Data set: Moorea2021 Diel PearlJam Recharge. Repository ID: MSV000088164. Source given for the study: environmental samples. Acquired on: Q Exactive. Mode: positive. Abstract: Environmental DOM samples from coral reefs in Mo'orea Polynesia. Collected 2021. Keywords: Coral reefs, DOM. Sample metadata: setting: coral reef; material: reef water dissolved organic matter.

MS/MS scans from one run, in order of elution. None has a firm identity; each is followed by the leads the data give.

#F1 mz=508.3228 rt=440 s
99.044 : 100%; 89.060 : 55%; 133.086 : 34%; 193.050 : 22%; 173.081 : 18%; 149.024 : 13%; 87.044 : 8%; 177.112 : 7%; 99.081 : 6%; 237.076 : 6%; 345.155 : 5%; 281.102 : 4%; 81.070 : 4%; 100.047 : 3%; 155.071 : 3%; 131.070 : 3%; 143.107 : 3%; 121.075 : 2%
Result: Fragments with one fitting formula: 133.086 C6H13O3+, 99.081 C6H11O+, 99.044 C5H7O2+, 89.060 C4H9O2+, 87.044 C4H7O2+. Commonly read as 133.086 (polyethylene glycol unit), 89.060 (polyethylene glycol unit), though other structures fit. Formula: undetermined. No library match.

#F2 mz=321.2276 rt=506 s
107.070 : 100% (C4H11O3+); 89.060 : 46% (C4H9O2+); 203.128 : 30% (C10H19O4+); 173.118 : 27% (C9H17O3+); 87.044 : 24% (C4H7O2+); 85.065 : 23% (C5H9O+); 119.070 : 13% (C5H11O3+); 83.086 : 5% (C6H11+); 303.196 : 5%; 95.086 : 5% (C7H11+); 129.091 : 4%; 81.070 : 4%; 223.155 : 4%; 99.081 : 3%; 95.049 : 3%; 149.097 : 3%; 157.101 : 3%; 175.149 : 3%; 149.060 : 3%; 243.138 : 3%; 93.070 : 3%; 123.080 : 3%; 135.080 : 3%; 133.101 : 3%; 285.185 : 3%; 109.065 : 2%; 139.076 : 2%; 261.151 : 2%; 159.117 : 2%; 119.086 : 2%; 177.129 : 2%; 105.070 : 2%; 229.122 : 2%; 243.175 : 2%; 99.044 : 2%; 303.161 : 2%
Result: Ion C16H33O6+, likely [M+H]+ of C16H32O6; structure open.

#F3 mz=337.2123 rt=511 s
105.034 : 100% (C7H5O+); 292.155 : 50% (C16H22NO4+ loss of C2H7N); 247.133 : 29% (C15H19O3+ loss of C3H10N2O); 142.123 : 22% (C8H16NO+); 231.138 : 20% (C15H19O2+); 293.138 : 19%; 185.133 : 19% (C14H17+); 125.096 : 11% (C8H13O+); 95.085 : 10% (C7H11+); 97.101 : 8% (C7H13+); 83.086 : 6% (C6H11+); 213.128 : 6% (C15H17O+); 129.070 : 5% (C10H9+); 229.123 : 4% (C15H17O2+); 107.086 : 4%; 80.948 : 4%; 95.049 : 3%; 319.191 : 3%; 137.097 : 3%; 153.091 : 3%; 81.070 : 3%; 145.102 : 3%; 85.065 : 3%; 121.101 : 3%; 135.117 : 3%; 319.227 : 3%; 143.085 : 2%; 133.101 : 2%; 147.117 : 2%; 301.179 : 2%; 91.054 : 2%; 217.123 : 2%; 175.113 : 2%; 119.086 : 2%; 165.055 : 2%
Result: Tentative composition C18H29N2O4+.
